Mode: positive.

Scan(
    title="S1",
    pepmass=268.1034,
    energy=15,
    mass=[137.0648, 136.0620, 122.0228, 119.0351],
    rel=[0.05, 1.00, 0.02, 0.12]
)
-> Tentatively Adenosine, Nc1ncnc2c1ncn2C1OC(CO)C(O)C1O or a related isomer (C10H13N5O4, [M+H]+). (p = 0.62). RT 3.2 min.
Chance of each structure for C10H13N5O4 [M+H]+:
- Adenosine, Nc1ncnc2c1ncn2C1OC(CO)C(O)C1O 39%
- something else 61%

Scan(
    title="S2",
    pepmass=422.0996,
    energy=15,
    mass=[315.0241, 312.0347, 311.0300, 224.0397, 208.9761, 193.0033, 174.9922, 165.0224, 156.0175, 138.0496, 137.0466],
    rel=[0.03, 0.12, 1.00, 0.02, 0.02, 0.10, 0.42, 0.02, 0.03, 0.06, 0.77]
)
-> Formula candidates: C18H20N3O7S+ 0.31. RT 2.8 min.

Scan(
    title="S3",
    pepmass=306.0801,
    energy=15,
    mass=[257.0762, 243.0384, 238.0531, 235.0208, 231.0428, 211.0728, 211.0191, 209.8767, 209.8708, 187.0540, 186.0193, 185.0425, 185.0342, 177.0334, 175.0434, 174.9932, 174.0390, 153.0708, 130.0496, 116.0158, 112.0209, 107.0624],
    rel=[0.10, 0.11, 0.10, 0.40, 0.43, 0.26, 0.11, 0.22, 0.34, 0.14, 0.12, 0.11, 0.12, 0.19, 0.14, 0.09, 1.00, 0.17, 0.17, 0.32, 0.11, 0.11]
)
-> Mass differences fit C5H8O4 to 174.0390, C6H8O6 to 130.0496. RT 3.0 min.

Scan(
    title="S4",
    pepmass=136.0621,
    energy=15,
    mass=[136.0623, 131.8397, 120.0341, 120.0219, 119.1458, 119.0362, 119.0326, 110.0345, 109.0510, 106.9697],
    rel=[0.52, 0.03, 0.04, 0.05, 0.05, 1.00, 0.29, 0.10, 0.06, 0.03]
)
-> Ion formula C5H6N5+; adduct and structure open. A better scan would help confirm this. (p = 0.98). RT 3.3 min.

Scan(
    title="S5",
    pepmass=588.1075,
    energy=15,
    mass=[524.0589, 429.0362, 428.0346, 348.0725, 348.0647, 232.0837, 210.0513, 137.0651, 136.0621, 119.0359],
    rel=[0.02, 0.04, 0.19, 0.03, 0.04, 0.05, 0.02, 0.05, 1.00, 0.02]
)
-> Tentatively CCOC1OC(COP(=O)(O)OP(=O)(O)OCC2OC(n3cnc4c(N)ncnc43)C(O)C2O)C(O)C1O or a related isomer (C17H27N5O14P2, [M+H]+). Class: Purine nucleotides. (p = 0.54). RT 3.3 min.
Chance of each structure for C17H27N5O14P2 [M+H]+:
- CCOC1OC(COP(=O)(O)OP(=O)(O)OCC2OC(n3cnc4c(N)ncnc43)C(O)C2O)C(O)C1O 54%
- something else 46%

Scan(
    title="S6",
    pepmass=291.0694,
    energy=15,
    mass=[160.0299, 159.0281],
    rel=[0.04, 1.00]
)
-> Tentatively Inosine, O=c1nc[nH]c2c1ncn2C1OC(CO)C(O)C1O (C10H12N4O5, [M+Na]+). (p = 0.65). RT 2.9 min.
Chance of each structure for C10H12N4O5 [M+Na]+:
- Inosine, O=c1nc[nH]c2c1ncn2C1OC(CO)C(O)C1O 65%
- something else 35%

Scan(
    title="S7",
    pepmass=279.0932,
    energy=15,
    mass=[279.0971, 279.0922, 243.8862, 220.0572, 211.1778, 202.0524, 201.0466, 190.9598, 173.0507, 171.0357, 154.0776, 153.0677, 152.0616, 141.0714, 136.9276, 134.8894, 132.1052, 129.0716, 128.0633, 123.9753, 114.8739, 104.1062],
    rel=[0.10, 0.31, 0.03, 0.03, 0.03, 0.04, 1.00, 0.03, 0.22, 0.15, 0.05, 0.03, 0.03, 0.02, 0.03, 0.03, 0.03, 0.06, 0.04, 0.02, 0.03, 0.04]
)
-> Tentatively Triphenylphosphine oxide, O=P(c1ccccc1)(c1ccccc1)c1ccccc1 (C18H15OP, [M+H]+). Class: Benzene and substituted derivatives. (p = 0.68). RT 2.6 min.
Chance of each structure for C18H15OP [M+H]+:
- Triphenylphosphine oxide, O=P(c1ccccc1)(c1ccccc1)c1ccccc1 68%
- something else 32%

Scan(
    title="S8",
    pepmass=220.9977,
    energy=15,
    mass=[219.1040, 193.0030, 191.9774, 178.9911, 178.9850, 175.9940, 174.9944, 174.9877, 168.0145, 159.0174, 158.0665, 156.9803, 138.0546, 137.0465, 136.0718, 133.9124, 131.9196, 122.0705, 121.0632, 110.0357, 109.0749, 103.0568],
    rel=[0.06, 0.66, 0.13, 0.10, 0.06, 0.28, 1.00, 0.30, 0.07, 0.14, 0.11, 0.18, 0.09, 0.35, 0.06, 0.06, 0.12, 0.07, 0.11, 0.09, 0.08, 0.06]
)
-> Mass differences fit CO to 193.0030, CH2O2 to 174.9944. RT 2.8 min.

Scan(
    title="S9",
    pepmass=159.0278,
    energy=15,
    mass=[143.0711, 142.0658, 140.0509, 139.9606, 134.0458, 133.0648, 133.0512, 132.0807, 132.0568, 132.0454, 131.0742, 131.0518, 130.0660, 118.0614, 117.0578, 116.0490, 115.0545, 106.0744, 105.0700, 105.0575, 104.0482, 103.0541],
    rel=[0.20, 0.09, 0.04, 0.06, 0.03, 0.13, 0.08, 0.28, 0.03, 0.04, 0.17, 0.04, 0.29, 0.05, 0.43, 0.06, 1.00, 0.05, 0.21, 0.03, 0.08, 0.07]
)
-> Tentative composition C6H7O5+. A better scan would help confirm this. Much of the strong signal is not assigned to this ion. RT 2.7 min.

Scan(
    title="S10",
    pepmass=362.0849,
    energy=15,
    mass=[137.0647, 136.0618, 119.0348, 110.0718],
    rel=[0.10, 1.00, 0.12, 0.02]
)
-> Likely formula C11H16N5O7P ([M+H]+, ion C11H17N5O7P+). (p = 0.72). RT 3.1 min.
Chance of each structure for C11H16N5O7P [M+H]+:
- COP(=O)(O)OCC1OC(n2cnc3c(N)ncnc32)C(O)C1O 7%
- 2'-O-methyladenosine 5'-monophosphate, COC1C(O)C(COP(=O)(O)O)OC1n1cnc2c(N)ncnc21 6%
- Nc1ncnc2c1ncn2C1OC(C(O)CP(=O)(O)O)C(O)C1O 3%
- something else 84%

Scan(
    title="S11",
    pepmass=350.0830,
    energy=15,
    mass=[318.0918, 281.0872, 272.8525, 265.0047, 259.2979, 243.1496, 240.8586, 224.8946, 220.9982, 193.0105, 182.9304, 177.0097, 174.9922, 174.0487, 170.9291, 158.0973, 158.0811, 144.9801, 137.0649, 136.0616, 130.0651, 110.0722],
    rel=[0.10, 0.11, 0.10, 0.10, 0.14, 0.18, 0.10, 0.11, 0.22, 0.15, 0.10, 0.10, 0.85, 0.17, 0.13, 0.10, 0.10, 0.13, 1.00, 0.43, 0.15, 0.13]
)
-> Low-mass fragments fit 158.0973 C11H12N+, 130.0651 C9H8N+. Commonly read as 130.0651 (indole methylene), though other structures fit. RT 3.0 min.

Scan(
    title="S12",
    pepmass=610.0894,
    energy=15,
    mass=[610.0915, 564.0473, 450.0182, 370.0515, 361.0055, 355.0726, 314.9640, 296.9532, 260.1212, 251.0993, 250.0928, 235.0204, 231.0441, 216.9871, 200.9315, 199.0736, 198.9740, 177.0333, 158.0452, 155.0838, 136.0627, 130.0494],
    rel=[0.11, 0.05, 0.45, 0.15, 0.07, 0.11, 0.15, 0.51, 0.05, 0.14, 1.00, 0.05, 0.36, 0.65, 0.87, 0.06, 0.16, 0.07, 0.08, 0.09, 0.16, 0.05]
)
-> Tentatively CCOC1OC(COP(=O)(O)OP(=O)(O)OCC2OC(n3cnc4c(N)ncnc43)C(O)C2O)C(O)C1O or a related isomer (C17H27N5O14P2, [M+Na]+). Class: Purine nucleotides. (p = 0.55). RT 3.3 min.
Chance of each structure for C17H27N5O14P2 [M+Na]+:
- CCOC1OC(COP(=O)(O)OP(=O)(O)OCC2OC(n3cnc4c(N)ncnc43)C(O)C2O)C(O)C1O 55%
- Nc1ncnc2c1ncn2C1OC(COP(=O)(O)OP(=O)(O)OC2CC(CO)C(O)C(O)C2O)C(O)C1O 9%
- something else 36%

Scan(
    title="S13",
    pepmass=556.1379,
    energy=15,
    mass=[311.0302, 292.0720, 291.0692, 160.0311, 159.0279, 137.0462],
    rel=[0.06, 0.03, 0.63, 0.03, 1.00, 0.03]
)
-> Formula candidates: C22H26N3O14+ 0.13. RT 2.8 min.

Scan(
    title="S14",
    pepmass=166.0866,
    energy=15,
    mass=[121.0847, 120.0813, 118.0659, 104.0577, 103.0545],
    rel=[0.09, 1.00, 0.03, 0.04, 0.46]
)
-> [M+H]+ of C9H11NO2; probably Phenylalanine, NC(Cc1ccccc1)C(=O)O or a near isomer. Class: Carboxylic acids and derivatives. (p = 0.73). RT 3.2 min.
Chance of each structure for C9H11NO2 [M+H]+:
- Phenylalanine, NC(Cc1ccccc1)C(=O)O 46%
- something else 54%

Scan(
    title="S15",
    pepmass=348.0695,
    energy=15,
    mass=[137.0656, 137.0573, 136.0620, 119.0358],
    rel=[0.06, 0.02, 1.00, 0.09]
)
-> [M+H]+ of C10H14N5O7P; probably adenosine 5'-monophosphate, Nc1ncnc2c1ncn2C1OC(COP(=O)(O)O)C(O)C1O or a near isomer. (p = 0.84). RT 3.0 min.
Chance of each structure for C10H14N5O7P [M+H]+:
- adenosine 5'-monophosphate, Nc1ncnc2c1ncn2C1OC(COP(=O)(O)O)C(O)C1O 29%
- 3'-AMP, Nc1ncnc2c1ncn2C1OC(CO)C(OP(=O)(O)O)C1O 5%
- 2'-Adenylic acid, Nc1ncnc2c1ncn2C1OC(CO)C(O)C1OP(=O)(O)O 4%
- something else 62%

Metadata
MS platform: Waters SYNAPT G2-S
